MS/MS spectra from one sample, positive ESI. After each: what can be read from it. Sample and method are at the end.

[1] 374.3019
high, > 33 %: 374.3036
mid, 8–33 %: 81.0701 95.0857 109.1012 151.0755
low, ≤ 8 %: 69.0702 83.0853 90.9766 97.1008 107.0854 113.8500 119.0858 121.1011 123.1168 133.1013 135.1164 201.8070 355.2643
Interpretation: C22H41NNaO2+; most likely C22H41NO2 as [M+Na]+. No structure assigned. This ion alone may not settle the call. Elutes at 334 s.
Annotated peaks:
m/z 69.0702 C5H9+
m/z 81.0701 C6H9+
m/z 83.0853 C6H11+
m/z 95.0857 C7H11+
m/z 97.1008 C7H13+
m/z 107.0854 C8H11+
m/z 109.1012 C8H13+
m/z 119.0858 C9H11+
m/z 121.1011 C9H13+
m/z 123.1168 C9H15+
m/z 133.1013 C10H13+
m/z 135.1164 C10H15+
m/z 151.0755 C9H11O2+
m/z 374.3036 C22H41NNaO2+ precursor

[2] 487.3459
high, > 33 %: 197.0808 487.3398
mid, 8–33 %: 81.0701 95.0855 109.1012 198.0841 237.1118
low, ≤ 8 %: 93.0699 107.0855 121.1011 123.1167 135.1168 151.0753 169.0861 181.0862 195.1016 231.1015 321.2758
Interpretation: Fragments with one fitting formula: 135.1168 C10H15+, 123.1167 C9H15+, 121.1011 C9H13+, 109.1012 C8H13+, 107.0855 C8H11+, 95.0855 C7H11+, 93.0699 C7H9+, 81.0701 C6H9+. No formula scored well. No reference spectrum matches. Elutes at 334 s.

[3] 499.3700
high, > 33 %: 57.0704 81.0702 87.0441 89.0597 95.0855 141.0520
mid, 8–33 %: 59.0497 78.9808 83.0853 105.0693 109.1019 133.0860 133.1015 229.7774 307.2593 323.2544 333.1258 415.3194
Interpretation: Fragments with one fitting formula: 133.1015 C10H13+, 109.1019 C8H13+, 105.0693 C8H9+, 95.0855 C7H11+, 89.0597 C4H9O2+, 87.0441 C4H7O2+, 83.0853 C6H11+, 81.0702 C6H9+, 59.0497 C3H7O+, 57.0704 C4H9+. No formula scored well. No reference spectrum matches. Elutes at 333 s.

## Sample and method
Source: Mus musculus
Acquired on: Q Exactive
Preparation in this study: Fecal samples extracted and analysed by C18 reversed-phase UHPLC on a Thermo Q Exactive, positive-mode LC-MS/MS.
This injection: method: C18 RP UHPLC, Q Exactive, positive mode; medium: high-fat diet; latitude and longitude as deposited: 42.06 N, 87.67 W; treatment: sleep disruption; time: before sleep disruption; strain: C57BL/6N; material: feces
Title: ONR MouseStudy
